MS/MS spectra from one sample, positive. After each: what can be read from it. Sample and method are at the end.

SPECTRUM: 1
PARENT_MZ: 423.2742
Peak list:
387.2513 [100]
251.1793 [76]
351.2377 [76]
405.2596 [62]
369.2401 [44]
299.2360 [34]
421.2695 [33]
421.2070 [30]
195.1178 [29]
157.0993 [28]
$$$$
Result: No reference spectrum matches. No formula scored well. Mass differences fit 2 H2O to 387.2513. Eluted at 226 s.

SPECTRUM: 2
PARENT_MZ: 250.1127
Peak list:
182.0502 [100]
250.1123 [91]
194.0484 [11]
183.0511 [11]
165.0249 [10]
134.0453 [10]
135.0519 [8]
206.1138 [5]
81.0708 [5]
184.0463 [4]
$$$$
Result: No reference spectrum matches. No formula scored well. Mass differences fit C5H8 to 182.0502. Eluted at 245 s.

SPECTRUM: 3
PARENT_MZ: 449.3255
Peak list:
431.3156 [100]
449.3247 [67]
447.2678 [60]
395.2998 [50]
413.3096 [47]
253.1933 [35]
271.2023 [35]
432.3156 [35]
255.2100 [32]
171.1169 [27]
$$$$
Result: Assigned ions: 431.3156 C27H43O4+, 255.2100 C19H27+, 171.1169 C13H15+. Composition C27H45O5+; not identified further. Eluted at 236 s.

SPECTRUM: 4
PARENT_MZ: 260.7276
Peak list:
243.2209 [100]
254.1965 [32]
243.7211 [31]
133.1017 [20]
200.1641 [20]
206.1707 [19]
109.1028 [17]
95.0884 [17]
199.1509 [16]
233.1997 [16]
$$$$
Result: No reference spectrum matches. No formula scored well. Eluted at 249 s.

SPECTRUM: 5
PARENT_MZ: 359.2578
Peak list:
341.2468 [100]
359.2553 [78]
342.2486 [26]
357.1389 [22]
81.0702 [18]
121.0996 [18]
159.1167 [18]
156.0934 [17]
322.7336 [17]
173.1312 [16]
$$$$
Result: Composition C23H35O3+; not identified further. Eluted at 251 s.

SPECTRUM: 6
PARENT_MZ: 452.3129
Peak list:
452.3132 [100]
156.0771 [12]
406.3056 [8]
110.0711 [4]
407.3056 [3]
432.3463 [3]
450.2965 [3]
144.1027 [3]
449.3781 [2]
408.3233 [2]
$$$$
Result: Likely formula C24H41N3O5 ([M+H]+, ion C24H42N3O5+). This scan alone may not settle the call. Eluted at 238 s.
Candidates for C24H41N3O5 [M+H]+, with the chance of each: O=C(O)CCCCCCCCCCCCCCCCC(=O)NC(Cc1cnc[nH]1)C(=O)O (in silico) (0.13); something else (0.87)

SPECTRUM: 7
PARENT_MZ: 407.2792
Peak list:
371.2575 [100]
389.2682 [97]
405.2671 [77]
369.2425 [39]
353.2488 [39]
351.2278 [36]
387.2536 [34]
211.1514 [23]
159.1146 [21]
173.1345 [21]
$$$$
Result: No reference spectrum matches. No formula scored well. Mass differences fit H2O to 389.2682, 2 H2O to 371.2575, 3 H2O to 353.2488. Eluted at 237 s.

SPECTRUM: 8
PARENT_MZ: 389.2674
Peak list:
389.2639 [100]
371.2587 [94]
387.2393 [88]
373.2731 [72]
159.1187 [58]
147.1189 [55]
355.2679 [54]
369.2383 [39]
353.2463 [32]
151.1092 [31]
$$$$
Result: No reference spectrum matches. No formula scored well. Mass differences fit H2O to 371.2587, 2 H2O to 353.2463. Eluted at 227 s.

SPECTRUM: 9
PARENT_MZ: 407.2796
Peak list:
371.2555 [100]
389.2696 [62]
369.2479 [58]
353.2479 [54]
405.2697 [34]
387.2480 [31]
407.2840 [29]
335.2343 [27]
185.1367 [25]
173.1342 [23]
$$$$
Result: Composition C24H39O5+; not identified further. Some main peaks are unassigned, so the spectrum may be mixed. Eluted at 235 s.

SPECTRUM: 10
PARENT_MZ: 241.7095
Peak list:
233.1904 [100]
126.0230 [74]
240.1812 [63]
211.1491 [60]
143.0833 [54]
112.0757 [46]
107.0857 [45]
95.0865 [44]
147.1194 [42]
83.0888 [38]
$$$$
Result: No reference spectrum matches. No formula scored well. Eluted at 213 s.

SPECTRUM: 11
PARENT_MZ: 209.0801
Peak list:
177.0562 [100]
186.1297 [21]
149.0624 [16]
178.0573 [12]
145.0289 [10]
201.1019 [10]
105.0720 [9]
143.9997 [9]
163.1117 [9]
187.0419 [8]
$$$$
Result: Composition C11H13O4+; not identified further. Eluted at 224 s.

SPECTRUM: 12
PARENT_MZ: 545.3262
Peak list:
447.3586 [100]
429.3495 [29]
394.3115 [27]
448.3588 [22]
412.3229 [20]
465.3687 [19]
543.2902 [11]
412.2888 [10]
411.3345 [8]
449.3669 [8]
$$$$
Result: Peaks explained: 447.3586 C27H47N2O3+, 429.3495 C24H49N2O2S+, 394.3115 C24H44NOS+. Likely formula C27H48N2O7S ([M+H]+, ion C27H49N2O7S+). Likely class: Steroids and steroid derivatives. Eluted at 229 s.
Candidates for C27H48N2O7S [M+H]+, with the chance of each: CC(CCC(=O)NCCCN)C1CCC2C3C(O)CC4CC(OS(=O)(=O)O)CCC4(C)C3CC(O)C12C (in silico) (0.17); CC(CCC(=O)NCCCN)C1CCC2C3C(OS(=O)(=O)O)CC4CC(O)CCC4(C)C3CC(O)C12C (in silico) (0.04); something else (0.79)

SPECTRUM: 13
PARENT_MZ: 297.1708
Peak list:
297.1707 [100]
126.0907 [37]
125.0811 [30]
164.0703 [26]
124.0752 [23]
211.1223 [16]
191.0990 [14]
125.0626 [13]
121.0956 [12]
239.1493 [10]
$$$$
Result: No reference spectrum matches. Ranked ion formulas (unconfirmed): C17H21N4O+ (56% of fragment height). Eluted at 223 s.

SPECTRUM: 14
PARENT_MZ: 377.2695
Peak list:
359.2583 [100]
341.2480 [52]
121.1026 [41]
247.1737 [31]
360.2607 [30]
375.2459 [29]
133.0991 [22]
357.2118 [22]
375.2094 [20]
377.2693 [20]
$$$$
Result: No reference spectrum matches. No formula scored well. Mass differences fit H2O to 359.2583, 2 H2O to 341.2480. Eluted at 240 s.

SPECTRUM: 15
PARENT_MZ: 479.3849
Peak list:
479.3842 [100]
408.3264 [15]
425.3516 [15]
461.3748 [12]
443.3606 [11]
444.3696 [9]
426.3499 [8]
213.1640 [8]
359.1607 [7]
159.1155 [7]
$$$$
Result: Tentatively Putrescine-CA, CC(CCC(=O)NCCCCN)C1CCC2C3C(O)CC4CC(O)CCC4(C)C3CC(O)C12C or a related isomer (C28H50N2O4, [M+H]+). Likely class: Steroids and steroid derivatives. Eluted at 246 s.
Candidates, with the chance of each: CC(CCC(=O)NCCN(C)C)C1CCC2C3C(O)CC4CC(O)CCC4(C)C3CC(O)C12C as [M+H]+ (0.14); Putrescine-CA, CC(CCC(=O)NCCCCN)C1CCC2C3C(O)CC4CC(O)CCC4(C)C3CC(O)C12C as [M+H]+ (0.13); CCNC(=O)C=CCCC(C)C1CCC2C3C(O)CC4CC(O)CCC4(C)C3CC(O)C12C as [M+NH4]+ (0.06); CC(CCC(=O)NCCCCN)C1CCC2C3C(O)C(O)C4CC(O)CCC4(C)C3CCC12C as [M+H]+ (in silico) (0.03); something else (0.64)

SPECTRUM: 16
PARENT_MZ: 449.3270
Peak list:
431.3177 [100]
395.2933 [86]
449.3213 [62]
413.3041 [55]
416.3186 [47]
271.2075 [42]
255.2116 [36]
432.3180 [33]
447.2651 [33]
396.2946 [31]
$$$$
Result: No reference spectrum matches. No formula scored well. Mass differences fit H2O to 431.3177, 2 H2O to 413.3041, 3 H2O to 395.2933. Eluted at 234 s.

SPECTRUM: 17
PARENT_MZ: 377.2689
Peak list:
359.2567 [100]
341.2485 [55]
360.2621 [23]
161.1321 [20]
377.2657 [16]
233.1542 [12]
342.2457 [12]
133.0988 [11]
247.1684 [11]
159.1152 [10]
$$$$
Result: Likely formula C23H36O4 ([M+H]+, ion C23H37O4+). Likely class: Steroids and steroid derivatives. Eluted at 239 s.

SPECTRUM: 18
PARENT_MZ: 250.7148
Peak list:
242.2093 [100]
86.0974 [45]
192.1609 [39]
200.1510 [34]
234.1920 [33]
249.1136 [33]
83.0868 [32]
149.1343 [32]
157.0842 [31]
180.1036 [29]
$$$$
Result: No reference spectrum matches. No formula scored well. Eluted at 216 s.

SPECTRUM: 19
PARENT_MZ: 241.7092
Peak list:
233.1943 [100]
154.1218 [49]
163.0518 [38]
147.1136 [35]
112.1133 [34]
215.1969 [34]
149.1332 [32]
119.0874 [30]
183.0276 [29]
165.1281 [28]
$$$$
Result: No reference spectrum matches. No formula scored well. Eluted at 216 s.

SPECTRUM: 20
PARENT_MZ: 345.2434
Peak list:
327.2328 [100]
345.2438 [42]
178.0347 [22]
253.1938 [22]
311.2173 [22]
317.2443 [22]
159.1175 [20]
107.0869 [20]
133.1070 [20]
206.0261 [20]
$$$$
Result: Fragments: 327.2328 C22H31O2+, 253.1938 C19H25+. Composition C22H33O3+; not identified further. Some main peaks are unassigned, so the spectrum may be mixed. Eluted at 238 s.

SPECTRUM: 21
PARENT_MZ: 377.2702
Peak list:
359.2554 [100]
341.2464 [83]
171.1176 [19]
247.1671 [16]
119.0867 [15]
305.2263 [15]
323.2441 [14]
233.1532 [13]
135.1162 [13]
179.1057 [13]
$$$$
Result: Best ion formula, uncertain: C23H37O4+. Eluted at 238 s.

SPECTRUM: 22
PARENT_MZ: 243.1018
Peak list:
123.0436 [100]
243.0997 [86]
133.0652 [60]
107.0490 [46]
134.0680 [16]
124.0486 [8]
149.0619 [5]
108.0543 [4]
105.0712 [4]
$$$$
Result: Likely formula C15H14O3 ([M+H]+, ion C15H15O3+). This scan alone may not settle the call. Eluted at 237 s.
Candidates for C15H14O3 [M+H]+, with the chance of each: Equol, Oc1ccc(C2COc3cc(O)ccc3C2)cc1 (0.31); 3-(3-hydroxyphenyl)-3,4-dihydro-2H-1-benzopyran-7-ol, Oc1cccc(C2COc3cc(O)ccc3C2)c1 (0.04); something else (0.65)

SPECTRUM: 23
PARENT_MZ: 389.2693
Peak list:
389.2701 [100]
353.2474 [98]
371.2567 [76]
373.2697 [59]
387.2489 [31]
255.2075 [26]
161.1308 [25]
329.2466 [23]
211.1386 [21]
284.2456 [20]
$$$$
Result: Peaks explained: 371.2567 C24H35O3+, 353.2474 C24H33O2+. Composition C24H37O4+; not identified further. Eluted at 219 s.

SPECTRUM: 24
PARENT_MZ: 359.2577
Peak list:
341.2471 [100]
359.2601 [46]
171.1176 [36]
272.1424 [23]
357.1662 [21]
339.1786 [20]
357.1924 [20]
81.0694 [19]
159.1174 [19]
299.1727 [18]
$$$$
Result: Composition C23H35O3+; not identified further. Some main peaks are unassigned, so the spectrum may be mixed. Eluted at 235 s.

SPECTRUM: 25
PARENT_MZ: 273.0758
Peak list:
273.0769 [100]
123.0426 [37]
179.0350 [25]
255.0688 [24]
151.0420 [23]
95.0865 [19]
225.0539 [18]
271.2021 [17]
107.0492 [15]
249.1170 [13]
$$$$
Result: Fragment formulas: 225.0539 C14H9O3+, 179.0350 C9H7O4+. Composition C15H13O5+; not identified further. Eluted at 224 s.

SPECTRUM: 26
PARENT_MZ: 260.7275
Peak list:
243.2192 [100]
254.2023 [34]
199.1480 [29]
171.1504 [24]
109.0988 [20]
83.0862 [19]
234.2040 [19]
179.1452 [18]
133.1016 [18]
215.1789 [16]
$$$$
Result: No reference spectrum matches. No formula scored well. Eluted at 248 s.

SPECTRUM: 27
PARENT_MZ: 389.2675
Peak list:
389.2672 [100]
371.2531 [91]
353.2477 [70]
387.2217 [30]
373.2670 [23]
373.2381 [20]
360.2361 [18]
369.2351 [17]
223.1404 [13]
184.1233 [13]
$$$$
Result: Best ion formula, uncertain: C24H37O4+. Eluted at 237 s.

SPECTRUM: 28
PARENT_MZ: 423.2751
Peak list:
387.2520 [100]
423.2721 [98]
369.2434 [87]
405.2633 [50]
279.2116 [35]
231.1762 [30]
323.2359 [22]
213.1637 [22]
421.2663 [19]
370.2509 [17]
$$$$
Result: Fragments: 405.2633 C24H37O5+, 387.2520 C24H35O4+, 369.2434 C24H33O3+, 323.2359 C23H31O+, 279.2116 C21H27+, 231.1762 C16H23O+. Likely formula C24H38O6 ([M+H]+, ion C24H39O6+). Likely class: Steroids and steroid derivatives. Eluted at 233 s.
Candidates for C24H38O6 [M+H]+, with the chance of each: CC(CC(O)C(=O)O)C1CCC2C3C(O)CC4CC(O)CCC4(C)C3CC(=O)C12C (in silico) (0.12); CC(CCC(=O)O)C1CCC2C3C(O)CC4CC(O)CCC4(C)C3C(=O)C(O)C12C (0.09); something else (0.79)

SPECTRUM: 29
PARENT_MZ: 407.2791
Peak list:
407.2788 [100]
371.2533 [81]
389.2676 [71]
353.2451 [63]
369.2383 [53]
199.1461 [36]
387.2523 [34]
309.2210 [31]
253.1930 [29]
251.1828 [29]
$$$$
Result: Composition C24H39O5+; not identified further. Eluted at 225 s.

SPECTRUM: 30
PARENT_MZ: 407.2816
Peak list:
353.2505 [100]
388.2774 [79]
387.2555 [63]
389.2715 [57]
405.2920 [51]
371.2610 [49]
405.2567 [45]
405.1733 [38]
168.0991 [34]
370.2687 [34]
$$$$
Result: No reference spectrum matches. No formula scored well. Mass differences fit H2O to 389.2715, 2 H2O to 371.2610, 3 H2O to 353.2505. Eluted at 220 s.

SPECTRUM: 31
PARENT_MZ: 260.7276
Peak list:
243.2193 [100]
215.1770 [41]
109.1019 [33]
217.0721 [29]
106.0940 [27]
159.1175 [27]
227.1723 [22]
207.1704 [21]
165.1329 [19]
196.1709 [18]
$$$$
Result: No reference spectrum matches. No formula scored well. Eluted at 250 s.

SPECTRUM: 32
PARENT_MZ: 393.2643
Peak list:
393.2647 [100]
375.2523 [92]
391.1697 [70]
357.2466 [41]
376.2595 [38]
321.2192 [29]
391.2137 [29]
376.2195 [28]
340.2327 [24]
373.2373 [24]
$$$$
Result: Likely formula C23H36O5 ([M+H]+, ion C23H37O5+). Eluted at 230 s.

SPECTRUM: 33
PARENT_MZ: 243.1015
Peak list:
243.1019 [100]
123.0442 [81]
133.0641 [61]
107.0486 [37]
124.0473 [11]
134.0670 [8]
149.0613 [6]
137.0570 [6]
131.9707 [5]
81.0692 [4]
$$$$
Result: Likely formula C15H14O3 ([M+H]+, ion C15H15O3+). This scan alone may not settle the call. Eluted at 240 s.
Candidates for C15H14O3 [M+H]+, with the chance of each: Equol, Oc1ccc(C2COc3cc(O)ccc3C2)cc1 (0.31); 3-(3-hydroxyphenyl)-3,4-dihydro-2H-1-benzopyran-7-ol, Oc1cccc(C2COc3cc(O)ccc3C2)c1 (0.04); something else (0.65)

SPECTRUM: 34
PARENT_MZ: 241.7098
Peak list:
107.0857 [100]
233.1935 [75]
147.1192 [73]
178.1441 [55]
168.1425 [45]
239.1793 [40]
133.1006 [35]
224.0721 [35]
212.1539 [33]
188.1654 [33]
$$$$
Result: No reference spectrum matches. No formula scored well. Eluted at 217 s.

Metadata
Sample origin: Mus musculus
Instrument: maXis
Study design: Untargeted metabolomics of mouse tissues (feces, cecum, small and fetal intestine, placenta, brain) in a murine model of autism. Dams were given Streptococcus or saline, and PIC or saline control treatments, and offspring and maternal samples were profiled.
Treatment: control with PIC
Material: cecum
Data set: CalTech murine model autism study
